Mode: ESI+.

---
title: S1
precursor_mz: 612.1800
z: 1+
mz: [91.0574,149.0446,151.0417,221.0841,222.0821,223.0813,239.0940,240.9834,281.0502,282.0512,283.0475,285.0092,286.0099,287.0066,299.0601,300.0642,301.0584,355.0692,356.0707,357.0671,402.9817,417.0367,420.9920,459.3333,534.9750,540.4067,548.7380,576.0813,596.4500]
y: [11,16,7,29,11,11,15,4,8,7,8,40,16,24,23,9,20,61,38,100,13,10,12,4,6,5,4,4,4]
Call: Likely siloxane background ion. A better scan would help confirm this. (p = 0.81). Retention time: 106 s.

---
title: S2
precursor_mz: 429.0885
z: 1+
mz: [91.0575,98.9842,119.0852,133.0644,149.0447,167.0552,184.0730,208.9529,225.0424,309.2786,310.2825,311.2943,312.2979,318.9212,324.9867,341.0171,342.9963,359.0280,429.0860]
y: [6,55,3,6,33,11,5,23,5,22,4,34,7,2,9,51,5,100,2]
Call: Likely siloxane background ion. (p = 0.95). Retention time: 62 s.

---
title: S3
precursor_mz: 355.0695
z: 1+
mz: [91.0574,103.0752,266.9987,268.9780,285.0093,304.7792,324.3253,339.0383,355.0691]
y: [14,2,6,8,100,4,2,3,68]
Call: Likely siloxane background ion. (p = 0.95). Retention time: 138 s.

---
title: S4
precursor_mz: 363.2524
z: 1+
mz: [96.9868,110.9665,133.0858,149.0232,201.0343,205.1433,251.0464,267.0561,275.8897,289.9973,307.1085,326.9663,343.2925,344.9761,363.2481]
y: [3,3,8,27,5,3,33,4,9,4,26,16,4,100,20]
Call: Tentative composition C22H35O4+. Much of the strong signal is not assigned to this ion. Retention time: 151 s.

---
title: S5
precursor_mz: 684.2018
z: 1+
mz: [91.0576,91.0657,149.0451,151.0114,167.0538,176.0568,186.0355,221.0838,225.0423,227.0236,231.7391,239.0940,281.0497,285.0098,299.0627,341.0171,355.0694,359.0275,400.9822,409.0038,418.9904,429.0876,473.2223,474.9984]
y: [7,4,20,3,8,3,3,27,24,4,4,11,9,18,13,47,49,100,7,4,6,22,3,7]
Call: Likely siloxane background ion. (p = 0.95). Retention time: 90 s.

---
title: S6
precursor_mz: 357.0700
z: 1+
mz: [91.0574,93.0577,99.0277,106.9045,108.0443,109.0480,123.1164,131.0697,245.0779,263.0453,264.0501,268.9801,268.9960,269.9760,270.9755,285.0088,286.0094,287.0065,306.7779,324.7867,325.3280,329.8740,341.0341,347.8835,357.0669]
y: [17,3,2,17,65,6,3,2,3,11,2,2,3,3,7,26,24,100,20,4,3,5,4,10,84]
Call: Small ions: 108.0443 C6H6NO+. Ranked ion formulas (unconfirmed): C18H14FN2O3S+ (50% of fragment height). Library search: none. Retention time: 123 s.

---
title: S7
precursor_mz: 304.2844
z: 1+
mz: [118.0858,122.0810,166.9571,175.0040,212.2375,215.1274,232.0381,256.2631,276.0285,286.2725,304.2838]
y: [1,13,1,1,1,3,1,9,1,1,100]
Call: Tentatively N,N-bis(2-hydroxyethyl)tridecan-1-amine oxide, CCCCCCCCCCCCC[N+]([O-])(CCO)CCO or a related isomer (C17H37NO3, [M+H]+). Class: Organonitrogen compounds. (p = 0.66). Retention time: 98 s.
Peak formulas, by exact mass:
- 118.0858: C5H12NO2+
- 122.0810: C4H12NO3+
- 256.2631: C16H34NO+ (loss of CH4O2)
- 304.2838: precursor
Possible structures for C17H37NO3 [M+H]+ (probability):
- N,N-bis(2-hydroxyethyl)tridecan-1-amine oxide, CCCCCCCCCCCCC[N+]([O-])(CCO)CCO 66%
- CC(C)CCCCCCCCCC[N+]([O-])(CCO)CCO (in silico) 3%
- something else 31%

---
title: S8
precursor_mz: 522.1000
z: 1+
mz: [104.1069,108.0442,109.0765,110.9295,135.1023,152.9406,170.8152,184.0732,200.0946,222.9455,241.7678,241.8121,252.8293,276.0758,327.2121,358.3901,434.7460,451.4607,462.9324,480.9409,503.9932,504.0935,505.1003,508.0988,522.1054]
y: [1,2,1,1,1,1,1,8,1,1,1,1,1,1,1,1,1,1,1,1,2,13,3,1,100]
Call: Small ions: 109.0765 C6H9N2+, 108.0442 C6H6NO+. No confident formula. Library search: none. Retention time: 70 s.

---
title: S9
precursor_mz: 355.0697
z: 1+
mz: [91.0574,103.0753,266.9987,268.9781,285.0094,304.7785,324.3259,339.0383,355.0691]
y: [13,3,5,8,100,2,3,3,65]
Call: Likely siloxane background ion. (p = 0.95). Retention time: 74 s.

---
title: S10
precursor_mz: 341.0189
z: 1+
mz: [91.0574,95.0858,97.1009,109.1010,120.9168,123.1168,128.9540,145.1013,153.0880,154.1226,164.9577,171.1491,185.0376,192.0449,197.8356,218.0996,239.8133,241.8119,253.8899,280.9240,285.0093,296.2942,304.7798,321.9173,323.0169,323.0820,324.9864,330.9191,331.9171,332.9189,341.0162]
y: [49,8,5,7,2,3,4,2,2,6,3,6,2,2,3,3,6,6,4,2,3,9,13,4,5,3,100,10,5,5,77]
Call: Small ions: 109.1010 C8H13+, 97.1009 C7H13+, 95.0858 C7H11+. No confident formula. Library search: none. Retention time: 129 s.

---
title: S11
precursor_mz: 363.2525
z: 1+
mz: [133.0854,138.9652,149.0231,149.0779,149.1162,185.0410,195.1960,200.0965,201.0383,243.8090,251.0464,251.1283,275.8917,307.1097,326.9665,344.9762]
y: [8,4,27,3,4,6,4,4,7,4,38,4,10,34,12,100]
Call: Tentative composition C22H35O4+. Much of the strong signal is not assigned to this ion. Retention time: 88 s.

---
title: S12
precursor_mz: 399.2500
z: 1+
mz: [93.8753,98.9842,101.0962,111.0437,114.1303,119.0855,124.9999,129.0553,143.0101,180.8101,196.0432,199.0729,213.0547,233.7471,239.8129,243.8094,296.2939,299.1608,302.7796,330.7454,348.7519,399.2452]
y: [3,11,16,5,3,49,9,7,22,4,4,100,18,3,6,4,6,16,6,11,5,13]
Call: Tentatively Tri(butoxyethyl)phosphate, CCCCOCCOP(=O)(OCCOCCCC)OCCOCCCC (C18H39O7P, [M+H]+). Class: Organic phosphoric acids and derivatives. (p = 0.61). Retention time: 116 s.
Peak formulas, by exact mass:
- 98.9842: H4O4P+
- 101.0962: C6H13O+
- 111.0437: C6H7O2+
- 119.0855: C9H11+
- 124.9999: C2H6O4P+
- 129.0553: C6H9O3+
- 143.0101: C2H8O5P+
- 199.0729: C6H16O5P+
- 299.1608: C12H28O6P+
Possible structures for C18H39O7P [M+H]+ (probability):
- Tri(butoxyethyl)phosphate, CCCCOCCOP(=O)(OCCOCCCC)OCCOCCCC 61%
- tris[1-(2-methylpropoxy)ethyl] phosphate, CC(C)COC(C)OP(=O)(OC(C)OCC(C)C)OC(C)OCC(C)C 5%
- tris[2-(2-methylpropoxy)ethyl] phosphate, CC(C)COCCOP(=O)(OCCOCC(C)C)OCCOCC(C)C 3%
- something else 31%

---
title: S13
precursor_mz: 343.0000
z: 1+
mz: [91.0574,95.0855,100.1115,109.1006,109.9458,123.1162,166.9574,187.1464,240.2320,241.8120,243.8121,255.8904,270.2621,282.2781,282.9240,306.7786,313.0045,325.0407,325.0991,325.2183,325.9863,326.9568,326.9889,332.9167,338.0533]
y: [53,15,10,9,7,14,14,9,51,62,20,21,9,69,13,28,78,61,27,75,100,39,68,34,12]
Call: Small ions: 123.1162 C9H15+, 109.1006 C8H13+, 100.1115 C6H14N+, 95.0855 C7H11+. No confident formula. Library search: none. Retention time: 130 s.

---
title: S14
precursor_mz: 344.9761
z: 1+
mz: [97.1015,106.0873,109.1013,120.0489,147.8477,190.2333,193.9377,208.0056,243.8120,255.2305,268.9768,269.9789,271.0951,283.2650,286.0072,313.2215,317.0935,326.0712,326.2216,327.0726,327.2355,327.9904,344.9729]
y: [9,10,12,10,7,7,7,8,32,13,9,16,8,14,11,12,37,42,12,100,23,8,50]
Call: Small ions: 109.1013 C8H13+, 97.1015 C7H13+. No confident formula. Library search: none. Retention time: 85 s.

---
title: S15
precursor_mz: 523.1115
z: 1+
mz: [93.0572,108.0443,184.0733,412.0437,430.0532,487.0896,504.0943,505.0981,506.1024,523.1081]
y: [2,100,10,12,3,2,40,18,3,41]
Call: Small ions: 108.0443 C6H6NO+. Ranked ion formulas (unconfirmed): C27H20N2NaO8+ (79% of fragment height). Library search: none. Retention time: 65 s.

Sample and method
Organism or sample type: Homo sapiens
Acquired on: LTQ Orbitrap Velos
Preparation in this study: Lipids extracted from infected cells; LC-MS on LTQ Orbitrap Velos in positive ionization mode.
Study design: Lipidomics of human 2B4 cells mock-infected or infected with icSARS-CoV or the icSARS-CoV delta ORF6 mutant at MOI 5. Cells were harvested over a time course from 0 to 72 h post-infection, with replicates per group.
Run details: dose: MOI 5; method: lipidomics, positive ionization, LTQ Orbitrap Velos; time: 12 h post-infection; strain: 2B4; material: cells; treatment: mock infection
Dataset: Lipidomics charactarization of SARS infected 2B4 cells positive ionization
